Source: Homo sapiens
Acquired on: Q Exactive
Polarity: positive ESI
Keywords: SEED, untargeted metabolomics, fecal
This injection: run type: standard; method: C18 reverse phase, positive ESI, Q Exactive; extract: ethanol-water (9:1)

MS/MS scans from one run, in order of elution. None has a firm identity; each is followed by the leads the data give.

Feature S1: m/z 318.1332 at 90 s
318.133	100 (C17H20NO5+ (precursor))
290.102	54 (C15H16NO5+ loss of C2H4)
272.091	46 (C15H14NO4+ loss of C2H6O)
163.099	28
150.063	17
151.066	10
105.033	6 (C7H5O+)
222.949	5
274.106	5 (C15H16NO4+ loss of C2H4O)
64.005	4
Annotation: Likely formula C17H19NO5 ([M+H]+, ion C17H20NO5+). This scan alone may not settle the call.

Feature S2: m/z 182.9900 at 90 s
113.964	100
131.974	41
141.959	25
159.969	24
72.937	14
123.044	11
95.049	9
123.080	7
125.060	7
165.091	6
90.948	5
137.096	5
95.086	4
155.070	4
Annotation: Likely inorganic or metal-containing ion. This scan alone may not settle the call.

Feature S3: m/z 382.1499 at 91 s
382.150	100 (C18H24NO8+ (precursor))
336.107	90 (C16H18NO7+ loss of C2H6O)
364.139	68 (C18H22NO7+ loss of H2O)
292.117	30 (C15H18NO5+ loss of C3H6O3)
138.055	17 (C7H8NO2+)
337.111	17
365.143	16
274.107	14 (C15H16NO4+ loss of C3H8O4)
151.099	14
121.065	12 (C8H9O+)
318.097	9 (C16H16NO6+ loss of C2H8O2)
346.129	7 (C18H20NO6+ loss of 2 H2O)
300.086	6 (C16H14NO5+ loss of C2H10O3)
246.113	6 (C14H16NO3+ loss of C4H8O5)
Annotation: Likely formula C18H23NO8 ([M+H]+, ion C18H24NO8+).

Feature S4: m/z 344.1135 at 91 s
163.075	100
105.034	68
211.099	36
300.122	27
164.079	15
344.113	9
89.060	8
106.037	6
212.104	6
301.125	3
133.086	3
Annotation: Neutral losses: CO2 to 300.122. Fragments with one fitting formula: 89.060 C4H9O2+.

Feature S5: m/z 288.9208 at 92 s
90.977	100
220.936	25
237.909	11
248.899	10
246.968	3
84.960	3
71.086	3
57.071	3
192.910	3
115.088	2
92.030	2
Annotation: Likely inorganic or metal-containing ion.

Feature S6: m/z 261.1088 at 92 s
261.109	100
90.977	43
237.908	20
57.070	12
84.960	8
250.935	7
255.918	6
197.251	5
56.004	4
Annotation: Best ion formula, uncertain: C13H18NaO4+. This ion alone may not settle the call.

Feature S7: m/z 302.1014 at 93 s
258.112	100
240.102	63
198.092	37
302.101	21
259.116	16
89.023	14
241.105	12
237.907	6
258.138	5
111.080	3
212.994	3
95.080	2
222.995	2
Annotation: Ranked ion formulas (unconfirmed): C16H16NO5+ (score 0.67, explains 64%). Top candidate: [M+H]+ of C16H15NO5. Under C16H16NO5+: fragment formulas: 258.112 C15H16NO3+, 240.102 C15H14NO2+, 198.092 C13H12NO+, 89.023 C3H5O3+. Neutral losses: CO2 to 258.112.

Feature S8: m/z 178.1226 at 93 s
178.123	100 (C11H16NO+ (precursor))
119.049	46 (C8H7O+ loss of C3H9N)
58.066	19 (C3H8N+ loss of C8H8O)
91.054	11 (C7H7+ loss of C4H9NO)
128.951	9
105.034	8 (C7H5O+ loss of C4H11N)
146.961	5
73.029	5
120.052	4
135.945	4
55.935	3
147.044	2
149.012	2
153.956	2
Annotation: Likely formula C11H16NO ([M]+, ion C11H16NO+).
Chance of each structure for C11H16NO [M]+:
  trimethyl(phenacyl)azanium, C[N+](C)(C)CC(=O)c1ccccc1 0.53
  other 0.47

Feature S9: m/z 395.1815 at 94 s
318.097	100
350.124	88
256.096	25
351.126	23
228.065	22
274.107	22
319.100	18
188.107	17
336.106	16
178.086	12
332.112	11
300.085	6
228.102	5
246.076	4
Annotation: Ranked ion formulas (unconfirmed): C19H27N2O7+ (score 0.21, explains 72%). Neutral losses: C2H7N to 350.124, C3H9N to 336.106.

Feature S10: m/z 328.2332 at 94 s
89.060	100 (C4H9O2+)
283.175	68 (C12H27O7+ loss of C2H7N)
133.086	48 (C6H13O3+ loss of C8H21NO4)
98.984	23
177.112	21 (C8H17O4+ loss of C6H17NO3)
284.181	9
247.121	7
103.039	6 (C4H7O3+)
273.695	4
281.925	4
246.925	4
Annotation: [M+NH4]+ of C14H30O7; best candidate, uncertain: CCOCCOCCOCCOCCOCCOCCO. Class: Organooxygen compounds.
Chance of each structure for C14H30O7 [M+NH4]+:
  CCOCCOCCOCCOCCOCCOCCO 0.61
  other 0.39

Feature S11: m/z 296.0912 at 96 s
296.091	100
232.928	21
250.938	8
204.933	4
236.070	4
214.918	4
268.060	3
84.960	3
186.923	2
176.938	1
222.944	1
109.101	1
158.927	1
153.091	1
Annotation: Likely inorganic or metal-containing ion.

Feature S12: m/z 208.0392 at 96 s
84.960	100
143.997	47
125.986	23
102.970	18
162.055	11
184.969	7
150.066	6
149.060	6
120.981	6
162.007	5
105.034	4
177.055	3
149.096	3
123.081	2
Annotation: Probably not a sample metabolite as such: calcium adduct ion, CaC7H10N3O2+.

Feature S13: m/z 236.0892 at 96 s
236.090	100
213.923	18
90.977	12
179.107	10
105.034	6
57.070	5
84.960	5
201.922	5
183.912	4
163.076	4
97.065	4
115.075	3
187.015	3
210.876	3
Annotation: The ion is C10H15NNaO4+. This ion alone may not settle the call.

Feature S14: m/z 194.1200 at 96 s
194.118	100 (C11H16NO2+ (precursor))
135.044	44 (C8H7O2+ loss of C3H9N)
89.060	43
58.066	15 (C3H8N+ loss of C8H8O2)
133.086	11
59.050	8 (C3H7O+ loss of C8H9NO)
170.973	7
149.060	4 (C9H9O2+ loss of C2H7N)
107.086	4 (C8H11+ loss of C3H5NO2)
141.970	3
142.978	3
107.049	3 (C7H7O+ loss of C4H9NO)
177.091	3 (C11H13O2+ loss of NH3)
105.070	2 (C8H9+ loss of C3H7NO2)
Annotation: Likely formula C11H15NO2 ([M+H]+, ion C11H16NO2+).

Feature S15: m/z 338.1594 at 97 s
262.143	100 (C15H20NO3+ loss of C2H4O3)
216.102	24 (C13H14NO2+ loss of C4H10O4)
294.169	24 (C16H24NO4+ loss of CO2)
338.159	21 (C17H24NO6+ (precursor))
263.147	19
188.107	8 (C12H14NO+ loss of C5H10O5)
189.115	8
248.128	7 (C14H18NO3+ loss of C3H6O3)
234.112	7 (C13H16NO3+ loss of C4H8O3)
295.173	5
190.122	4 (C12H16NO+ loss of C5H8O5)
101.060	3
233.104	3
217.106	3
Annotation: Best ion formula, uncertain: C17H24NO6+.

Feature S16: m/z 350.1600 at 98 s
350.160	100 (C18H24NO6+ (precursor))
272.091	44 (C15H14NO4+ loss of C3H10O2)
90.977	40
304.118	26 (C16H18NO5+ loss of C2H6O)
163.099	24
318.134	23 (C17H20NO5+ loss of CH4O)
244.097	22 (C14H14NO3+ loss of C4H10O3)
204.066	20 (C11H10NO3+ loss of C7H14O3)
304.154	12 (C17H22NO4+ loss of CH2O2)
228.103	6 (C14H14NO2+ loss of C4H10O4)
149.060	6 (C9H9O2+)
258.112	4 (C15H16NO3+ loss of C3H8O3)
282.904	4
245.100	4
Annotation: Likely formula C18H23NO6 ([M+H]+, ion C18H24NO6+).
Chance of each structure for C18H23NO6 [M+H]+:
  CCOC(=O)C1(C#N)C(c2ccccc2)C(OC)(OC)C1(OC)OC 0.29
  other 0.71

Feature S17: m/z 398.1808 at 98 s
192.102	100 (C11H14NO2+)
262.143	48 (C15H20NO3+ loss of C4H8O5)
224.128	36 (C12H18NO3+ loss of C7H10O5)
244.096	30
131.070	25 (C6H11O3+)
206.118	24 (C12H16NO2+ loss of C7H12O6)
223.121	21
103.039	19 (C4H7O3+)
85.029	19 (C4H5O2+)
191.094	18
398.181	17 (C19H28NO8+ (precursor))
129.055	13 (C6H9O3+)
164.107	13 (C10H14NO+)
290.137	10 (C16H20NO4+ loss of C3H8O4)
Annotation: Best ion formula, uncertain: C19H28NO8+. This scan alone may not settle the call.

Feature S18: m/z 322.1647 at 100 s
322.165	100 (C17H24NO5+ (precursor))
192.102	80 (C11H14NO2+ loss of C6H10O3)
290.138	42 (C16H20NO4+ loss of CH4O)
217.110	17
291.140	10
173.120	10
244.097	9 (C14H14NO3+ loss of C3H10O2)
272.127	8 (C16H18NO3+ loss of CH6O2)
216.102	7 (C13H14NO2+ loss of C4H10O3)
218.117	7 (C13H16NO2+ loss of C4H8O3)
262.106	7 (C14H16NO4+ loss of C3H8O)
193.105	6
174.127	5 (C12H16N+ loss of C5H8O5)
150.903	5
Annotation: Best ion formula, uncertain: C17H24NO5+.

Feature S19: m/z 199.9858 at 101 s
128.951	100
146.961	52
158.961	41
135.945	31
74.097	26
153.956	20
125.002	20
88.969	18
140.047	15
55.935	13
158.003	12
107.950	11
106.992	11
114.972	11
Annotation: Likely inorganic or metal-containing ion.

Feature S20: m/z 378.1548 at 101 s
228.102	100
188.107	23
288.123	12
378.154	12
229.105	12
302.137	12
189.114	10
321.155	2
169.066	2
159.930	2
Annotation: Ranked ion formulas (unconfirmed): C17H25NNaO7+ (score 0.10, explains 92%).

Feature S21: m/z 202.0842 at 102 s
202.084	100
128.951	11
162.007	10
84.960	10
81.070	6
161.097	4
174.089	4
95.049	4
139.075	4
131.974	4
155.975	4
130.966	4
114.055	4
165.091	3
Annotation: The ion is C10H13NNaO2+. This ion alone may not settle the call.

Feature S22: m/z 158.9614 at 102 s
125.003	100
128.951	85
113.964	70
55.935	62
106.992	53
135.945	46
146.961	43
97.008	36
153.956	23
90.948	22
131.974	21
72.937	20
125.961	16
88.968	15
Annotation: Likely inorganic or metal-containing ion.

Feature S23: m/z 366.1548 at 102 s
206.118	100 (C12H16NO2+ loss of C6H8O5)
207.121	14
191.094	11
322.165	3
90.977	3
262.142	2
151.099	2
Annotation: Best ion formula, uncertain: C18H24NO7+.

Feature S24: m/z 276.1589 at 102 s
276.159	100 (C16H22NO3+ (precursor))
248.128	12 (C14H18NO3+ loss of C2H4)
235.168	3
249.131	2
210.951	1
84.960	1
203.130	1
186.127	1 (C13H16N+ loss of C3H6O3)
101.882	1
212.947	1
Annotation: Best ion formula, uncertain: C16H22NO3+.

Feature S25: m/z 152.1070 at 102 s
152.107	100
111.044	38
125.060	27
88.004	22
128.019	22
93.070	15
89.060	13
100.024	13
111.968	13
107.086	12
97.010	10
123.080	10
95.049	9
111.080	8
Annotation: Best ion formula, uncertain: C9H14NO+. Much of the strong signal is not assigned to this ion.

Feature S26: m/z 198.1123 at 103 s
180.102	100 (C10H14NO2+ loss of H2O)
198.112	68 (C10H16NO3+ (precursor))
152.107	52 (C9H14NO+ loss of CH2O2)
125.003	33
74.097	30 (C4H12N+ loss of C6H4O3)
140.047	23
158.003	22
174.985	19
95.049	13 (C6H7O+ loss of C4H9NO2)
106.992	13
176.013	13
181.088	12
181.103	12
69.070	11 (C5H9+ loss of C5H7NO3)
Annotation: Likely formula C10H15NO3 ([M+H]+, ion C10H16NO3+).

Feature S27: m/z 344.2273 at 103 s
89.060	100 (C4H9O2+ (piece *CCOCCO))
163.075	61 (C10H11O2+ loss of C4H23NO6)
133.086	60 (C6H13O3+ (piece *CCOCCOCCO))
105.034	44 (C7H5O+)
327.201	30 (C14H31O8+ loss of NH3)
177.112	16 (C8H17O4+ (piece *CCOCCOCCOCCO))
164.079	9
328.204	5
106.037	3
134.089	3
90.063	2
239.149	2
Annotation: Likely heptaethylene glycol, OCCOCCOCCOCCOCCOCCOCCO (C14H30O8, [M+NH4]+). Class: Organooxygen compounds.
Chance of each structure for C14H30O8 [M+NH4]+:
  heptaethylene glycol, OCCOCCOCCOCCOCCOCCOCCO 0.89
  other 0.11

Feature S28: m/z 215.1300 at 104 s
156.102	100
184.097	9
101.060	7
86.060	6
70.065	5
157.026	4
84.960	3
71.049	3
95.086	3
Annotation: Best ion formula, uncertain: C12H15N4+. This scan alone may not settle the call. Much of the strong signal is not assigned to this ion.

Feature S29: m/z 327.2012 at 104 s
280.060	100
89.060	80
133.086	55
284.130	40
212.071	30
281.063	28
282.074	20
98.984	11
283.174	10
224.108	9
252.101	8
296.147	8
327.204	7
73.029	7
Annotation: The ion is C14H31O8+. Much of the strong signal is not assigned to this ion.
